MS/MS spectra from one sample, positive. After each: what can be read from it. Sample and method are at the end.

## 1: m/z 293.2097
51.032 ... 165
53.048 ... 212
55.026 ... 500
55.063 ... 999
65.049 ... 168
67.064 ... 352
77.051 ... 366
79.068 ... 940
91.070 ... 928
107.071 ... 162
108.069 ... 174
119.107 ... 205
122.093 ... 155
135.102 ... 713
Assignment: Composition C18H29O3+; not identified further. This scan alone may not settle the call. Some main peaks are unassigned, so the spectrum may be mixed. Retention 2.5 min.

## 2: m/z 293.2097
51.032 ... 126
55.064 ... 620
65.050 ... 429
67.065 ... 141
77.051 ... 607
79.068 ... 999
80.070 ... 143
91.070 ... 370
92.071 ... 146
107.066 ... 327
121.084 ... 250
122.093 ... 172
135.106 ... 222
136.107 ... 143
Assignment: Composition C18H29O3+; not identified further. This scan alone may not settle the call. Some main peaks are unassigned, so the spectrum may be mixed. Retention 2.5 min.

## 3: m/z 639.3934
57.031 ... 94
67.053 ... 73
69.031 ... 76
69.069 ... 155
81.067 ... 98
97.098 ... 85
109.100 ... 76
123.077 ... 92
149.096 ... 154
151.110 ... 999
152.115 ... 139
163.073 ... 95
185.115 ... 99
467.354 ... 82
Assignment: Small ions: 69.069 C5H9+. Retention 2.5 min.

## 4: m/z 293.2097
53.038 ... 209 "C4H5+"
55.017 ... 262 "C3H3O+"
55.054 ... 807 "C4H7+"
65.040 ... 245 "C5H5+"
66.040 ... 223
67.052 ... 477
77.038 ... 853 "C6H5+"
79.053 ... 999 "C6H7+"
80.059 ... 232
82.071 ... 244
91.055 ... 878 "C7H7+"
107.047 ... 477 "C7H7O+"
109.062 ... 273
135.079 ... 326 "C9H11O+"
Assignment: C18H29O3+; most likely C18H28O3 as [M+H]+. No structure assigned. Retention 2.6 min.

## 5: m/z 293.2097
53.037 ... 274 "C4H5+"
55.016 ... 774 "C3H3O+"
55.055 ... 621 "C4H7+"
59.049 ... 223 "C3H7O+"
65.037 ... 379 "C5H5+"
67.053 ... 553 "C5H7+"
77.036 ... 786
79.054 ... 581 "C6H7+"
91.053 ... 999 "C7H7+"
104.055 ... 205
107.050 ... 282 "C7H7O+"
109.062 ... 212
121.072 ... 231
122.070 ... 198
Assignment: C18H29O3+; most likely C18H28O3 as [M+H]+. No structure assigned. Retention 2.6 min.

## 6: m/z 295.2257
55.054 ... 999 "C4H7+"
57.065 ... 63
59.050 ... 89 "C3H7O+"
65.036 ... 249
67.052 ... 212
71.050 ... 85 "C4H7O+"
77.038 ... 557 "C6H5+"
79.053 ... 189 "C6H7+"
80.063 ... 62
81.069 ... 239 "C6H9+"
91.055 ... 178 "C7H7+"
93.067 ... 93
109.063 ... 128 "C7H9O+"
120.094 ... 68
Assignment: C18H31O3+; most likely C18H30O3 as [M+H]+. No structure assigned. Retention 2.6 min.

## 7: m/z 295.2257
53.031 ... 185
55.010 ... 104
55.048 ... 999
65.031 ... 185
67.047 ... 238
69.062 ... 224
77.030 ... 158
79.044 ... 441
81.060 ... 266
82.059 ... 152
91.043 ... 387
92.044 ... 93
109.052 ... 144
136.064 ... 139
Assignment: Composition C18H31O3+; not identified further. This scan alone may not settle the call. Some main peaks are unassigned, so the spectrum may be mixed. Retention 2.6 min.

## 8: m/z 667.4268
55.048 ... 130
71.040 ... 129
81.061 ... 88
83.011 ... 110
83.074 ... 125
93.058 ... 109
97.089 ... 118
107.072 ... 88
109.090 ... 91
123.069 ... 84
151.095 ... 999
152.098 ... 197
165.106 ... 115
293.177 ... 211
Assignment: Ion formula probably C34H59N4O9+. Another ion of the same compound would help confirm this. Retention 2.6 min.

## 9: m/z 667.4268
55.049 ... 181
69.062 ... 75
79.047 ... 83
81.059 ... 70
93.059 ... 77
95.075 ... 60
97.052 ... 85
109.053 ... 76
109.090 ... 78
119.071 ... 82 "C5H11O3+"
123.065 ... 76
151.094 ... 999
152.099 ... 93
293.181 ... 191 "C11H25N4O5+"
Assignment: Ion formula probably C34H59N4O9+. Another ion of the same compound would help confirm this. Retention 2.6 min.

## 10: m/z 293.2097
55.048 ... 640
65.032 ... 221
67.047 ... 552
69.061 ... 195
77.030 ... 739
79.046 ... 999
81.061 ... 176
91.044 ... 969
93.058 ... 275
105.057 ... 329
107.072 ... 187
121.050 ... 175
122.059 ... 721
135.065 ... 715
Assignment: Composition C18H29O3+; not identified further. This scan alone may not settle the call. Some main peaks are unassigned, so the spectrum may be mixed. Retention 2.7 min.

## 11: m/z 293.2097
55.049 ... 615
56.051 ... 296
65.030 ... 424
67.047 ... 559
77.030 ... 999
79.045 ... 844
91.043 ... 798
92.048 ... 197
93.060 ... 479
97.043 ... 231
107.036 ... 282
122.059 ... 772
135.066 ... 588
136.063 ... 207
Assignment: Composition C18H29O3+; not identified further. This scan alone may not settle the call. Some main peaks are unassigned, so the spectrum may be mixed. Retention 2.7 min.

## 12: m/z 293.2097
55.017 ... 287 "C3H3O+"
55.054 ... 619 "C4H7+"
56.055 ... 358
67.053 ... 305 "C5H7+"
69.032 ... 211 "C4H5O+"
69.069 ... 327 "C5H9+"
77.037 ... 999 "C6H5+"
78.040 ... 267
79.054 ... 711 "C6H7+"
81.069 ... 427 "C6H9+"
91.054 ... 564 "C7H7+"
107.048 ... 518 "C7H7O+"
122.073 ... 389
135.080 ... 219 "C9H11O+"
Assignment: C18H29O3+; most likely C18H28O3 as [M+H]+. No structure assigned. Retention 2.7 min.

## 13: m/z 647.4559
57.070 ... 999 "C4H9+"
58.075 ... 32
77.038 ... 25
91.053 ... 83 "C7H7+"
95.047 ... 61
105.070 ... 64 "C8H9+"
119.081 ... 49
132.091 ... 31
147.116 ... 328 "C11H15+"
148.123 ... 59
159.021 ... 38
235.049 ... 371 "C12H12O3P+"
236.051 ... 38
291.109 ... 52
Assignment: Tentatively Irgafos 168, CC(C)(C)c1ccc(OP(Oc2ccc(C(C)(C)C)cc2C(C)(C)C)Oc2ccc(C(C)(C)C)cc2C(C)(C)C)c(C(C)(C)C)c1 (C42H63O3P, [M+H]+). Class: Benzene and substituted derivatives. Retention 2.7 min.
Possible structures for C42H63O3P [M+H]+ (probability): Irgafos 168, CC(C)(C)c1ccc(OP(Oc2ccc(C(C)(C)C)cc2C(C)(C)C)Oc2ccc(C(C)(C)C)cc2C(C)(C)C)c(C(C)(C)C)c1: 0.53; none of these: 0.47

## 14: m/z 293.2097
53.039 ... 406 "C4H5+"
55.018 ... 345 "C3H3O+"
55.054 ... 838 "C4H7+"
56.048 ... 200
65.040 ... 159 "C5H5+"
67.054 ... 272 "C5H7+"
77.037 ... 651 "C6H5+"
79.052 ... 999 "C6H7+"
81.068 ... 240
91.052 ... 915
93.068 ... 258
121.065 ... 215 "C8H9O+"
122.070 ... 738
135.079 ... 423 "C9H11O+"
Assignment: C18H29O3+; most likely C18H28O3 as [M+H]+. No structure assigned. Retention 2.7 min.

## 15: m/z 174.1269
51.023 ... 999 "C4H3+"
63.022 ... 359 "C5H3+"
65.037 ... 626 "C5H5+"
77.038 ... 840 "C6H5+ loss of C6H11N"
78.044 ... 234
89.038 ... 433 "C7H5+ loss of C5H11N"
90.043 ... 253
91.053 ... 390 "C7H7+ loss of C5H9N"
103.052 ... 258
104.047 ... 197
115.054 ... 904 "C9H7+ loss of C3H9N"
117.054 ... 235
127.056 ... 242
128.052 ... 310
Assignment: Tentatively 2,2,4-Trimethyl-1,2-dihydroquinoline, CC1=CC(C)(C)Nc2ccccc21 (C12H15N, [M+H]+). Retention 2.7 min.
Possible structures for C12H15N [M+H]+ (probability): 2,2,4-Trimethyl-1,2-dihydroquinoline, CC1=CC(C)(C)Nc2ccccc21: 0.56; none of these: 0.44

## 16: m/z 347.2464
77.036 ... 148
91.053 ... 335 "C7H7+"
117.057 ... 368
118.063 ... 331
130.063 ... 401 "C9H8N+"
131.080 ... 88
132.079 ... 330 "C9H10N+"
143.070 ... 388
144.079 ... 999
145.085 ... 134
157.088 ... 124
158.096 ... 922 "C11H12N+"
159.100 ... 154
286.136 ... 87
Assignment: Ion formula probably C24H31N2+. Retention 2.7 min.
Possible structures for C24H30N2 [M+H]+ (probability): CC1=CC(C)(C)Nc2ccc(C3(C)CC(C)(C)Nc4ccccc43)cc21: 0.16; none of these: 0.84

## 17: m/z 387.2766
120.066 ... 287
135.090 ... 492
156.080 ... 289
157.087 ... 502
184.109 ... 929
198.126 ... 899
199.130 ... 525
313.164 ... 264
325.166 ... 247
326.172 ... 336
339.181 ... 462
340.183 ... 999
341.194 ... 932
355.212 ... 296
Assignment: Ion formula probably C27H35N2+. Some main peaks are unassigned, so the spectrum may be mixed. Retention 2.7 min.

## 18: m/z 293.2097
53.037 ... 359 "C4H5+"
55.015 ... 538
55.054 ... 737 "C4H7+"
57.033 ... 573 "C3H5O+"
65.041 ... 332
67.053 ... 530 "C5H7+"
77.038 ... 741 "C6H5+"
79.055 ... 999 "C6H7+"
91.052 ... 932
92.056 ... 426
107.048 ... 668 "C7H7O+"
122.071 ... 817
135.078 ... 455
167.066 ... 257
Assignment: C18H29O3+; most likely C18H28O3 as [M+H]+. No structure assigned. Retention 2.8 min.

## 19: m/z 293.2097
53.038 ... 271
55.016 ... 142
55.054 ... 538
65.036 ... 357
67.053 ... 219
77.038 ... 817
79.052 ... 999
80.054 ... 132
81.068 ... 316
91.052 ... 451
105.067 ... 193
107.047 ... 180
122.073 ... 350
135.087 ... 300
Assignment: Composition C18H29O3+; not identified further. This scan alone may not settle the call. Some main peaks are unassigned, so the spectrum may be mixed. Retention 2.8 min.

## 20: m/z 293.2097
53.037 ... 236 "C4H5+"
55.054 ... 398 "C4H7+"
65.037 ... 359
67.054 ... 243 "C5H7+"
77.038 ... 396 "C6H5+"
79.053 ... 989 "C6H7+"
81.067 ... 288
91.052 ... 999 "C7H7+"
105.069 ... 490 "C8H9+"
107.046 ... 402
121.067 ... 493
122.070 ... 531
135.081 ... 430 "C9H11O+"
143.068 ... 257
Assignment: C18H29O3+; most likely C18H28O3 as [M+H]+. No structure assigned. Retention 2.8 min.

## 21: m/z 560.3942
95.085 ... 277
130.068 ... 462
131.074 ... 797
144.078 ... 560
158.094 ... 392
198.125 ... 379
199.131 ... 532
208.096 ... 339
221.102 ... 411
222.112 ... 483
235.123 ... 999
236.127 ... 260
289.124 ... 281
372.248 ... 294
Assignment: Small ions: 95.085 C7H11+. Retention 2.9 min.

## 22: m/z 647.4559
55.054 ... 72 "C4H7+"
57.069 ... 999 "C4H9+"
58.072 ... 70
91.053 ... 79 "C7H7+"
95.049 ... 72
105.069 ... 75 "C8H9+"
117.071 ... 22
119.085 ... 79 "C9H11+"
141.009 ... 28
147.115 ... 455 "C11H15+"
148.120 ... 26
235.048 ... 277
236.052 ... 32
291.111 ... 62 "C16H20O3P+"
Assignment: Tentatively Irgafos 168, CC(C)(C)c1ccc(OP(Oc2ccc(C(C)(C)C)cc2C(C)(C)C)Oc2ccc(C(C)(C)C)cc2C(C)(C)C)c(C(C)(C)C)c1 (C42H63O3P, [M+H]+). Class: Benzene and substituted derivatives. Retention 2.9 min.
Possible structures for C42H63O3P [M+H]+ (probability): Irgafos 168, CC(C)(C)c1ccc(OP(Oc2ccc(C(C)(C)C)cc2C(C)(C)C)Oc2ccc(C(C)(C)C)cc2C(C)(C)C)c(C(C)(C)C)c1: 0.54; none of these: 0.46

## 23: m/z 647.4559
57.069 ... 999 "C4H9+"
58.072 ... 44
77.038 ... 32
91.052 ... 54 "C7H7+"
95.047 ... 70
96.049 ... 25
105.066 ... 56
119.083 ... 53
132.092 ... 47
141.006 ... 40
147.116 ... 508 "C11H15+"
148.118 ... 50
235.049 ... 349 "C12H12O3P+"
291.106 ... 86
Assignment: Tentatively Irgafos 168, CC(C)(C)c1ccc(OP(Oc2ccc(C(C)(C)C)cc2C(C)(C)C)Oc2ccc(C(C)(C)C)cc2C(C)(C)C)c(C(C)(C)C)c1 (C42H63O3P, [M+H]+). Class: Benzene and substituted derivatives. Retention 2.9 min.
Possible structures for C42H63O3P [M+H]+ (probability): Irgafos 168, CC(C)(C)c1ccc(OP(Oc2ccc(C(C)(C)C)cc2C(C)(C)C)Oc2ccc(C(C)(C)C)cc2C(C)(C)C)c(C(C)(C)C)c1: 0.53; none of these: 0.47

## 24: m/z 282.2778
51.023 ... 105 "C4H3+"
53.040 ... 170 "C4H5+"
55.016 ... 597 "C3H3O+"
55.054 ... 999 "C4H7+"
57.060 ... 180
57.069 ... 200 "C4H9+"
59.036 ... 192
67.051 ... 132
70.066 ... 114 "C4H8N+"
72.041 ... 103
79.058 ... 175
115.051 ... 156
140.054 ... 43
196.105 ... 38
Assignment: Tentatively the lipid FA 18:1 amide (C18H35NO, [M+H]+). Retention 3.0 min.

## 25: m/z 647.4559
57.069 ... 999 "C4H9+"
58.071 ... 41
91.052 ... 37
95.047 ... 71
105.069 ... 86 "C8H9+"
119.083 ... 125
132.091 ... 86
133.097 ... 33
147.115 ... 511 "C11H15+"
148.120 ... 74
159.022 ... 43
235.049 ... 330 "C12H12O3P+"
236.052 ... 60
291.114 ... 63
Assignment: Tentatively Irgafos 168, CC(C)(C)c1ccc(OP(Oc2ccc(C(C)(C)C)cc2C(C)(C)C)Oc2ccc(C(C)(C)C)cc2C(C)(C)C)c(C(C)(C)C)c1 (C42H63O3P, [M+H]+). Class: Benzene and substituted derivatives. Retention 3.0 min.
Possible structures for C42H63O3P [M+H]+ (probability): Irgafos 168, CC(C)(C)c1ccc(OP(Oc2ccc(C(C)(C)C)cc2C(C)(C)C)Oc2ccc(C(C)(C)C)cc2C(C)(C)C)c(C(C)(C)C)c1: 0.53; none of these: 0.47

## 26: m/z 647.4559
57.069 ... 999 "C4H9+"
58.074 ... 60
77.041 ... 34
91.053 ... 75 "C7H7+"
95.048 ... 79
105.068 ... 79
119.087 ... 60
132.092 ... 60
133.098 ... 59
147.114 ... 528
148.119 ... 55
235.049 ... 411 "C12H12O3P+"
236.052 ... 55
291.111 ... 60 "C16H20O3P+"
Assignment: Tentatively Irgafos 168, CC(C)(C)c1ccc(OP(Oc2ccc(C(C)(C)C)cc2C(C)(C)C)Oc2ccc(C(C)(C)C)cc2C(C)(C)C)c(C(C)(C)C)c1 (C42H63O3P, [M+H]+). Class: Benzene and substituted derivatives. Retention 3.0 min.
Possible structures for C42H63O3P [M+H]+ (probability): Irgafos 168, CC(C)(C)c1ccc(OP(Oc2ccc(C(C)(C)C)cc2C(C)(C)C)Oc2ccc(C(C)(C)C)cc2C(C)(C)C)c(C(C)(C)C)c1: 0.54; none of these: 0.46

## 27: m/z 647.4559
57.069 ... 999 "C4H9+"
58.072 ... 39
69.068 ... 39
91.054 ... 51 "C7H7+"
95.048 ... 31
105.069 ... 64 "C8H9+"
119.083 ... 46
132.092 ... 46
147.115 ... 367 "C11H15+"
148.122 ... 30
161.132 ... 38
235.048 ... 291
236.052 ... 27
291.113 ... 77
Assignment: Tentatively Irgafos 168, CC(C)(C)c1ccc(OP(Oc2ccc(C(C)(C)C)cc2C(C)(C)C)Oc2ccc(C(C)(C)C)cc2C(C)(C)C)c(C(C)(C)C)c1 (C42H63O3P, [M+H]+). Class: Benzene and substituted derivatives. Retention 3.0 min.
Possible structures for C42H63O3P [M+H]+ (probability): Irgafos 168, CC(C)(C)c1ccc(OP(Oc2ccc(C(C)(C)C)cc2C(C)(C)C)Oc2ccc(C(C)(C)C)cc2C(C)(C)C)c(C(C)(C)C)c1: 0.54; none of these: 0.46

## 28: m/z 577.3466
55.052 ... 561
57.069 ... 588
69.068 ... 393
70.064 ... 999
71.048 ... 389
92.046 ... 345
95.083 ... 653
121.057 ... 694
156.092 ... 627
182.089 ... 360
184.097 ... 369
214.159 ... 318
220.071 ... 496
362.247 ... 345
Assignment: Small ions: 70.064 C4H8N+, 57.069 C4H9+, 55.052 C4H7+. Often a marker: 70.064 (proline immonium); isomers are possible. Retention 3.0 min.

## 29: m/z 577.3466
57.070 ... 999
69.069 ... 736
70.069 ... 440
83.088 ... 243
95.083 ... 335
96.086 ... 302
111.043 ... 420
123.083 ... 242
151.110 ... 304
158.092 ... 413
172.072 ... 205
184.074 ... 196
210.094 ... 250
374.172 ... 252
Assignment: Small ions: 69.069 C5H9+, 57.070 C4H9+. Retention 3.0 min.

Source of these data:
Sample origin: Antarctic bacteria
Mass spectrometer: Agilent QTOF
This injection: medium: M1
Dataset: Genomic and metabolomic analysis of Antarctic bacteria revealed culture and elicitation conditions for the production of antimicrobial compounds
Tags: Metabolome, Antarctic, Bacteria
Repository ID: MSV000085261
